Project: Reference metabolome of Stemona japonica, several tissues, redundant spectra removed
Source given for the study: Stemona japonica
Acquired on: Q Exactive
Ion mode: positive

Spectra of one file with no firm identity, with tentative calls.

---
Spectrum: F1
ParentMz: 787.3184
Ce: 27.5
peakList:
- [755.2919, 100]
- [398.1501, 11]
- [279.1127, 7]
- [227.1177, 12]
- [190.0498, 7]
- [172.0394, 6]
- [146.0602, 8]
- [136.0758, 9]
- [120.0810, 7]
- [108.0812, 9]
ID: Neutral losses: CH4O to 755.2919. Fragments with one fitting formula: 136.0758 C8H10NO+, 120.0810 C8H10N+, 108.0812 C7H10N+.

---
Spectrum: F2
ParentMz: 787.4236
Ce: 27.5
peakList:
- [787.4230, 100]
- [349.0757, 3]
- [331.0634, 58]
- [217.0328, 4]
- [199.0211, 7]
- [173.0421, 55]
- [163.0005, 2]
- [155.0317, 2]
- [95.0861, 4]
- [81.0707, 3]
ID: [M+Na]+ of C41H64O13; probably Momordin Ic, CC1(C)CCC2(C(=O)O)CCC3(C)C(=CCC4C5(C)CCC(OC6OC(C(=O)O)C(O)C(OC7OCC(O)C(O)C7O)C6O)C(C)(C)C5CCC43C)C2C1 or a near isomer. Class: Prenol lipids.
Fragment ions: 81.0707 C6H9+ | 95.0861 C7H11+ | 173.0421 C5H10NaO5+ | 199.0211 C6H8NaO6+ | 217.0328 C6H10NaO7+ | 331.0634 C11H16NaO10+ | 349.0757 C13H17O11+ | 787.4230 C41H64NaO13+ (precursor)
Chance of each structure for C41H64O13 [M+Na]+: Momordin Ic, CC1(C)CCC2(C(=O)O)CCC3(C)C(=CCC4C5(C)CCC(OC6OC(C(=O)O)C(O)C(OC7OCC(O)C(O)C7O)C6O)C(C)(C)C5CCC43C)C2C1: 49% | Narcissiflorine, CC1(C)CCC2(C(=O)O)CCC3(C)C(=CCC4C5(C)CCC(OC6OC(C(=O)O)C(OC7OC(CO)C(O)C7O)C(O)C6O)C(C)(C)C5CCC43C)C2C1: 26% | other: 25%

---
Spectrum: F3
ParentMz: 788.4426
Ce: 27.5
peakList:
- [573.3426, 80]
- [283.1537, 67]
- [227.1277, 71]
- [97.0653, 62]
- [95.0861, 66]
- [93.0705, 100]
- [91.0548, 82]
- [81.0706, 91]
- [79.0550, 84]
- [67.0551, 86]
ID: Fragments with one fitting formula: 97.0653 C6H9O+, 95.0861 C7H11+, 93.0705 C7H9+, 91.0548 C7H7+.

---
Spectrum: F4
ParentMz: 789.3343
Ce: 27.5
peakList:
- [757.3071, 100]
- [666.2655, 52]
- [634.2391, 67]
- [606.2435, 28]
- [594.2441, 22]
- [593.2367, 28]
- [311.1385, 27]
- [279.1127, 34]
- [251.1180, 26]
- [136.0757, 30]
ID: Ion C41H49N4O12+, likely [M+H]+ of C41H48N4O12; structure open.
Fragment ions: 136.0757 C8H10NO+ | 251.1180 C16H15N2O+ | 279.1127 C17H15N2O2+ | 311.1385 C18H19N2O3+ | 594.2441 C31H36N3O9+ | 606.2435 C32H36N3O9+ | 634.2391 C33H36N3O10+ | 666.2655 C34H40N3O11+ | 757.3071 C40H45N4O11+

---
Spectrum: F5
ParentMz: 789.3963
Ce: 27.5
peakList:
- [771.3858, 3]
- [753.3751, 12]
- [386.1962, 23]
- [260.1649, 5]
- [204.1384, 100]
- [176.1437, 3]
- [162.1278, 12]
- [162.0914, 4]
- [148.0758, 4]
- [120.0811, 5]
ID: Neutral losses: 2 H2O to 753.3751. Fragments with one fitting formula: 162.1278 C11H16N+, 120.0811 C8H10N+.

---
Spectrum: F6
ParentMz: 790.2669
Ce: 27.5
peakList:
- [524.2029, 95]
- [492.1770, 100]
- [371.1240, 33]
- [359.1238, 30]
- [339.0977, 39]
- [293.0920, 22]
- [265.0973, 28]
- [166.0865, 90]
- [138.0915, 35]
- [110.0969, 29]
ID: Fragments with one fitting formula: 166.0865 C9H12NO2+, 138.0915 C8H12NO+, 110.0969 C7H12N+.

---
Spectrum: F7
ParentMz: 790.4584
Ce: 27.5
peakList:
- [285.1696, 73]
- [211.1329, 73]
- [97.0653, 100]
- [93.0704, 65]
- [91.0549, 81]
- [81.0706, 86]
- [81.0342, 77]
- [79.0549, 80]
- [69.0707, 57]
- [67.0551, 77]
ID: Fragments with one fitting formula: 97.0653 C6H9O+, 93.0704 C7H9+, 91.0549 C7H7+.

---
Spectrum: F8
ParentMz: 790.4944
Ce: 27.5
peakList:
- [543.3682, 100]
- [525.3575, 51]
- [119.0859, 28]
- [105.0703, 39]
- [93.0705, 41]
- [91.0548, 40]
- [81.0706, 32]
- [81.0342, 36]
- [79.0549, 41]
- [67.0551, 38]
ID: Fragments with one fitting formula: 119.0859 C9H11+, 105.0703 C8H9+, 93.0705 C7H9+, 91.0548 C7H7+.

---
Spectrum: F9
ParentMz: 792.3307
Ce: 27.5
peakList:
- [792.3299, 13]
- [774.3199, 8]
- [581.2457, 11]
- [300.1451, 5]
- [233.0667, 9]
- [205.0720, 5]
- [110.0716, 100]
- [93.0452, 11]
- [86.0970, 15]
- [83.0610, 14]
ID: Best ion formula, uncertain: C37H46N9O11+.
Fragment ions: 83.0610 C4H7N2+ | 86.0970 C5H12N+ | 93.0452 C5H5N2+ | 110.0716 C5H8N3+ | 205.0720 C9H9N4O2+ | 233.0667 C10H9N4O3+ | 774.3199 C37H44N9O10+ | 792.3299 C37H46N9O11+ (precursor)

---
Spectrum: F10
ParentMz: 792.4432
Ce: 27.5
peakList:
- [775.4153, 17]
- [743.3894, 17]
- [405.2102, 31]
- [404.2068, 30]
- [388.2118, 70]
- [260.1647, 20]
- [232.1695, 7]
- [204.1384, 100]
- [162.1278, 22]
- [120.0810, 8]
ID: Neutral losses: NH3 to 775.4153. Fragments with one fitting formula: 162.1278 C11H16N+, 120.0810 C8H10N+.

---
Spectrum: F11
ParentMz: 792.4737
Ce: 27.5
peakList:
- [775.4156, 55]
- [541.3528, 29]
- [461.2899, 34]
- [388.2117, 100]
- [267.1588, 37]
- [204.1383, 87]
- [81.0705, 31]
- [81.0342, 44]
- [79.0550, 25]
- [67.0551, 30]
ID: Fragments with one fitting formula: 81.0705 C6H9+.

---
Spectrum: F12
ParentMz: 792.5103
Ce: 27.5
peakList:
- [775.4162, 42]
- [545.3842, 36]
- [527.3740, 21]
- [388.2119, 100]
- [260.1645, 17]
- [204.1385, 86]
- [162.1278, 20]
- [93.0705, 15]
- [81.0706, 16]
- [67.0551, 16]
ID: Fragments with one fitting formula: 162.1278 C11H16N+, 93.0705 C7H9+.

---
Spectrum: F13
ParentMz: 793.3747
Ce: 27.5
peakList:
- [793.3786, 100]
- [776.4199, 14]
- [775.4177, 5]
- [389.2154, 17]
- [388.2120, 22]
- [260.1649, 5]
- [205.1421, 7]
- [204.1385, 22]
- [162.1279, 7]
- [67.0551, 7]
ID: Fragments with one fitting formula: 162.1279 C11H16N+.

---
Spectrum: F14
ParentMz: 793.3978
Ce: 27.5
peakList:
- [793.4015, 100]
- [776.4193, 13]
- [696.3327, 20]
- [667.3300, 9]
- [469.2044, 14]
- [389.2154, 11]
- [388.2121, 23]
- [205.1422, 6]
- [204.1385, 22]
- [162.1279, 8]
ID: Fragments with one fitting formula: 162.1279 C11H16N+.

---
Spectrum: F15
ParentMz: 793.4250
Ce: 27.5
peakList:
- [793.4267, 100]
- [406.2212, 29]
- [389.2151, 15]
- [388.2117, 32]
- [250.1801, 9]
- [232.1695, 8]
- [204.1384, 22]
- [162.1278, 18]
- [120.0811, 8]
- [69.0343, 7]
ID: Fragments with one fitting formula: 162.1278 C11H16N+, 120.0811 C8H10N+.

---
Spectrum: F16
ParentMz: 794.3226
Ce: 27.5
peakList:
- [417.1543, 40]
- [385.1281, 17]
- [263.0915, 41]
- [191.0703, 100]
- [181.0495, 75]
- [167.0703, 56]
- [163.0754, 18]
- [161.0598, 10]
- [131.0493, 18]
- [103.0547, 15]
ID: Tentatively COc1cc(C(O)C(CO)Oc2c(OC)cc(C3OC(c4cc(OC)c(O)c(OC)c4)C4COCC34)cc2OC)ccc1OC1OC(CO)C(O)C(O)C1O or a related isomer (C38H48O17, [M+NH4]+). Class: Lignan glycosides.
Fragment ions: 103.0547 C8H7+ | 131.0493 C9H7O+ | 161.0598 C10H9O2+ | 163.0754 C10H11O2+ | 167.0703 C9H11O3+ | 181.0495 C9H9O4+ | 191.0703 C11H11O3+ | 263.0915 C14H15O5+ | 385.1281 C21H21O7+ | 417.1543 C22H25O8+

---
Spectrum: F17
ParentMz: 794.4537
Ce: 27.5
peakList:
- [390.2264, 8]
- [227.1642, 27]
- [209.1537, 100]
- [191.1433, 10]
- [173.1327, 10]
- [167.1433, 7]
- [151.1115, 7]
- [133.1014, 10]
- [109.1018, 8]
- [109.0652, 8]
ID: Best ion formula, uncertain: C38H68NO16+.
Fragment ions: 109.0652 C7H9O+ | 109.1018 C8H13+ | 133.1014 C10H13+ | 151.1115 C10H15O+ | 167.1433 C11H19O+ | 173.1327 C13H17+ | 191.1433 C13H19O+ | 209.1537 C13H21O2+ | 227.1642 C13H23O3+ | 390.2264 C22H32NO5+

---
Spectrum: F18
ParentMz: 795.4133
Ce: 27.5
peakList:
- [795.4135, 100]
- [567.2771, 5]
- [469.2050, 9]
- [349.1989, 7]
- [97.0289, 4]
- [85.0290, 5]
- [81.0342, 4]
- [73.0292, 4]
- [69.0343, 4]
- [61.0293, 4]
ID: Fragments with one fitting formula: 97.0289 C5H5O2+, 85.0290 C4H5O2+.

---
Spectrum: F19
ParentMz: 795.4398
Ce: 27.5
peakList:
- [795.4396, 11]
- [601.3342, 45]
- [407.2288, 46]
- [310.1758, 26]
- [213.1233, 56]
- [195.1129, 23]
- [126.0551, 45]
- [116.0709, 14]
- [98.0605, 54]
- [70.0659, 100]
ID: Tentatively O=C(O)C1CCCN1C(=O)C1CCCN1C(=O)C1CCCN1C(=O)C1CCCN1C(=O)C1CCCN1C(=O)C1CCCN1C(=O)C1CCCN1C(=O)C1CCCN1 or a related isomer (C40H58N8O9, [M+H]+). Class: Carboxylic acids and derivatives.
Fragment ions: 70.0659 C4H8N+ | 98.0605 C5H8NO+ | 116.0709 C5H10NO2+ | 126.0551 C6H8NO2+ | 195.1129 C10H15N2O2+ | 213.1233 C10H17N2O3+ | 310.1758 C15H24N3O4+ | 601.3342 C30H45N6O7+ | 795.4396 C40H59N8O9+ (precursor)
Chance of each structure for C40H58N8O9 [M+H]+: O=C(O)C1CCCN1C(=O)C1CCCN1C(=O)C1CCCN1C(=O)C1CCCN1C(=O)C1CCCN1C(=O)C1CCCN1C(=O)C1CCCN1C(=O)C1CCCN1: 60% | other: 40%

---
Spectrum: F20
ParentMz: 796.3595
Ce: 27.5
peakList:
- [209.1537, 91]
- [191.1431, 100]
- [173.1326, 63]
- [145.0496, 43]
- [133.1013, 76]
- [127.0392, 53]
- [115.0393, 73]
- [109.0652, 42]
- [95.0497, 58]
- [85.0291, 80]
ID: Fragments with one fitting formula: 173.1326 C13H17+, 145.0496 C6H9O4+, 133.1013 C10H13+, 127.0392 C6H7O3+, 115.0393 C5H7O3+, 109.0652 C7H9O+, 95.0497 C6H7O+, 85.0291 C4H5O2+.

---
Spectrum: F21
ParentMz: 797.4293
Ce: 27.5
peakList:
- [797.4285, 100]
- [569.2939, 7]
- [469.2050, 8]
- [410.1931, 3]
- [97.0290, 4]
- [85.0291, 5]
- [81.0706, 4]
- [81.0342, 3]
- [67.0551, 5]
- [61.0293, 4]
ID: Best ion formula, uncertain: C39H66NaO15+.
Fragment ions: 61.0293 C2H5O2+ | 67.0551 C5H7+ | 81.0342 C5H5O+ | 81.0706 C6H9+ | 85.0291 C4H5O2+ | 97.0290 C5H5O2+ | 410.1931 C21H30O8+• | 469.2050 C21H34NaO10+ | 797.4285 C39H66NaO15+ (precursor)

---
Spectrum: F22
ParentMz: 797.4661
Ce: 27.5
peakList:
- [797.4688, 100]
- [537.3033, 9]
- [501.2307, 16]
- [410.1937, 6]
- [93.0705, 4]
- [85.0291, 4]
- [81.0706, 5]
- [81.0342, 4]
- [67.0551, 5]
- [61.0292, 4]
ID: Fragments with one fitting formula: 93.0705 C7H9+.

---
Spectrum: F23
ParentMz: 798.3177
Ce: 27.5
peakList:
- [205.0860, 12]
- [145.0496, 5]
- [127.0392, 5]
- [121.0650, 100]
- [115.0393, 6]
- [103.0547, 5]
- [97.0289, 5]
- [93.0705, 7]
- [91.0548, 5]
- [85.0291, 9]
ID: Best ion formula, uncertain: C37H52NO18+.
Fragment ions: 85.0291 C4H5O2+ | 91.0548 C7H7+ | 93.0705 C7H9+ | 97.0289 C5H5O2+ | 103.0547 C8H7+ | 115.0393 C5H7O3+ | 121.0650 C8H9O+ | 127.0392 C6H7O3+ | 145.0496 C6H9O4+ | 205.0860 C12H13O3+

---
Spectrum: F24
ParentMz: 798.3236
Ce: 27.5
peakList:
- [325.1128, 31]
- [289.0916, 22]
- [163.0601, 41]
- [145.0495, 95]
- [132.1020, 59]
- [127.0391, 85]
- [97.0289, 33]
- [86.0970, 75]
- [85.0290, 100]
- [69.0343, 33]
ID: Best ion formula, uncertain: C30H56NO23+.
Fragment ions: 69.0343 C4H5O+ | 85.0290 C4H5O2+ | 86.0970 C5H12N+ | 97.0289 C5H5O2+ | 127.0391 C6H7O3+ | 132.1020 C6H14NO2+ | 145.0495 C6H9O4+ | 163.0601 C6H11O5+ | 289.0916 C12H17O8+ | 325.1128 C12H21O10+

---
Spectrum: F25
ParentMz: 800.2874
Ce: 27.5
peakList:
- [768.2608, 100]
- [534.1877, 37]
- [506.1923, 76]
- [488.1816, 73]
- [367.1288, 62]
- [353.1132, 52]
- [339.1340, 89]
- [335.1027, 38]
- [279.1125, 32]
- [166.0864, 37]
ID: Neutral losses: CH4O to 768.2608.

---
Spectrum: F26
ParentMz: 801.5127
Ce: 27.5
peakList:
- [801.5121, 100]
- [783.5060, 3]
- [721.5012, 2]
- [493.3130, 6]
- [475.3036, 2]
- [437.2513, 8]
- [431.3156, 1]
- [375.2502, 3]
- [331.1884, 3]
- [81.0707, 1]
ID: Best ion formula, uncertain: C44H74NaO11+.
Fragment ions: 81.0707 C6H9+ | 331.1884 C18H28NaO4+ | 375.2502 C21H36NaO4+ | 431.3156 C27H43O4+ | 437.2513 C22H38NaO7+ | 475.3036 C26H44NaO6+ | 493.3130 C26H46NaO7+ | 721.5012 C43H70NaO7+ | 801.5121 C44H74NaO11+ (precursor)
Chance of each structure for C44H74O11 [M+Na]+: COC1CC=CC=CCC(C)C(O)CC(O)C(C)C(O)CC(=O)OC(C(C)C(O)C=C(C)CCC=CC=CCC(O)CC(C)CCC(=O)O)CC(O)CCC1: 29% | other: 71%

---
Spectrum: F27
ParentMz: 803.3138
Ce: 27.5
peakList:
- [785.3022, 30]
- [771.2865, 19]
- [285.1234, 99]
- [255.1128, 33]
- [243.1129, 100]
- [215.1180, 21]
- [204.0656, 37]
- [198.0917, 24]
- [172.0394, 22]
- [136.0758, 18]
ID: Best ion formula, uncertain: C41H47N4O13+.
Fragment ions: 136.0758 C8H10NO+ | 172.0394 C10H6NO2+ | 198.0917 C13H12NO+ | 204.0656 C11H10NO3+ | 215.1180 C13H15N2O+ | 243.1129 C14H15N2O2+ | 255.1128 C15H15N2O2+ | 285.1234 C16H17N2O3+ | 771.2865 C40H43N4O12+ | 785.3022 C41H45N4O12+

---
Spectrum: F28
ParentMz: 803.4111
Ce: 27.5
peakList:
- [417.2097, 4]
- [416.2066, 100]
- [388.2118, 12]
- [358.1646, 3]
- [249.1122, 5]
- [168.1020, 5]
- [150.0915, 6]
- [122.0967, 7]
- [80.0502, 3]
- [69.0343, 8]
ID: Fragments with one fitting formula: 150.0915 C9H12NO+, 122.0967 C8H12N+.

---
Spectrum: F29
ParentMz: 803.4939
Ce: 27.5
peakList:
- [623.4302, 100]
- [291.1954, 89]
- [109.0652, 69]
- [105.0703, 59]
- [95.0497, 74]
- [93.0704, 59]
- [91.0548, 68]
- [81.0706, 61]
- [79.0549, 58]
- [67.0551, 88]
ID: Neutral losses: C6H12O6 to 623.4302. Fragments with one fitting formula: 109.0652 C7H9O+, 105.0703 C8H9+, 95.0497 C6H7O+, 93.0704 C7H9+, 91.0548 C7H7+.

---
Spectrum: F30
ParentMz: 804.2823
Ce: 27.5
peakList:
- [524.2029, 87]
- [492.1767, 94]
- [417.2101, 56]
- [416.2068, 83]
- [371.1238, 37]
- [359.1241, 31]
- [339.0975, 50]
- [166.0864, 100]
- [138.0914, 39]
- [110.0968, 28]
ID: Fragments with one fitting formula: 138.0914 C8H12NO+, 110.0968 C7H12N+.

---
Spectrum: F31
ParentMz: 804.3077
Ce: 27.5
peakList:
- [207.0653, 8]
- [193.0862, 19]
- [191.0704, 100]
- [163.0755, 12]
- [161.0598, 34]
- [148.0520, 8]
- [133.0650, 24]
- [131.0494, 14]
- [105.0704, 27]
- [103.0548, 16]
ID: Fragments with one fitting formula: 105.0704 C8H9+, 103.0548 C8H7+.

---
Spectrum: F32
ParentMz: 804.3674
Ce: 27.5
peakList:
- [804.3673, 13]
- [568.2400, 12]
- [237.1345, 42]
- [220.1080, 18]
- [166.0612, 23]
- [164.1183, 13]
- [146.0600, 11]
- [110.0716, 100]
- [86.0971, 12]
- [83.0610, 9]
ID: Best ion formula, uncertain: C39H50N9O10+.
Fragment ions: 83.0610 C4H7N2+ | 86.0971 C5H12N+ | 110.0716 C5H8N3+ | 146.0600 C9H8NO+ | 164.1183 C9H14N3+ | 166.0612 C7H8N3O2+ | 220.1080 C11H14N3O2+ | 237.1345 C11H17N4O2+ | 804.3673 C39H50N9O10+ (precursor)

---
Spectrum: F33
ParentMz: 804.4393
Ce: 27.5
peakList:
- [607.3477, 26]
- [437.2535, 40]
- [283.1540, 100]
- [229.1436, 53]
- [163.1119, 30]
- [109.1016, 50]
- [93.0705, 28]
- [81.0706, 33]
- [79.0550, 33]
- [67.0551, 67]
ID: Best ion formula, uncertain: C39H66NO16+.
Fragment ions: 67.0551 C5H7+ | 79.0550 C6H7+ | 81.0706 C6H9+ | 93.0705 C7H9+ | 109.1016 C8H13+ | 163.1119 C11H15O+ | 229.1436 C12H21O4+ | 283.1540 C15H23O5+ | 437.2535 C24H37O7+ | 607.3477 C33H51O10+

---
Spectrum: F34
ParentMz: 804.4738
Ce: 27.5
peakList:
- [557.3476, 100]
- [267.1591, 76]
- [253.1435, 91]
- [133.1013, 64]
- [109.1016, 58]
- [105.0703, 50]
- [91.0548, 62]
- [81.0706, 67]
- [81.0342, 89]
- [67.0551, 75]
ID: Ion C40H70NO15+, likely [M+NH4]+ of C40H66O15; structure open.
Fragment ions: 67.0551 C5H7+ | 81.0342 C5H5O+ | 81.0706 C6H9+ | 91.0548 C7H7+ | 105.0703 C8H9+ | 109.1016 C8H13+ | 133.1013 C10H13+ | 253.1435 C14H21O4+ | 267.1591 C15H23O4+
